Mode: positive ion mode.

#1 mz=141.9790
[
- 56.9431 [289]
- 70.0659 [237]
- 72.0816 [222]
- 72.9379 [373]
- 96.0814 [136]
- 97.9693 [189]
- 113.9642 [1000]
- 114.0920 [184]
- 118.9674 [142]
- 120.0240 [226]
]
No annotation. Observed at 0.7 min.

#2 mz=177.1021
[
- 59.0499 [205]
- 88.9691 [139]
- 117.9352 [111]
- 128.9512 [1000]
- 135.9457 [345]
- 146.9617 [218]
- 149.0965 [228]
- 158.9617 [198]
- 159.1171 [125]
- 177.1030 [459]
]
Ion formula probably C10H13N2O+. May be an in-source fragment. Observed at 0.7 min.

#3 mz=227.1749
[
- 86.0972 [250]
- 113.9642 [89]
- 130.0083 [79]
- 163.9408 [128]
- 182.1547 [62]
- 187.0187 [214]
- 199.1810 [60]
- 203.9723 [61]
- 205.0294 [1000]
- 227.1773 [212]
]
Ion formula probably C12H23N2O2+. The call may need more than this one scan. Some main peaks are unassigned, so the spectrum may be mixed. Observed at 0.7 min.

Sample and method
Source given for the study: cereal vinegar sediment (food)
MS platform: Q Exactive HF-X
Study design: Untargeted LC-MS/MS profiling of the metabolite composition of cereal vinegar sediment, a precipitate from traditional grain vinegar. Runs are replicate extracts of the same sediment in positive mode; the hepatoprotective mouse study is not part of these runs.
This injection: material: cereal vinegar sediment; method: positive mode, HSS T3, Q Exactive HF-X; extract: 80% methanol
Data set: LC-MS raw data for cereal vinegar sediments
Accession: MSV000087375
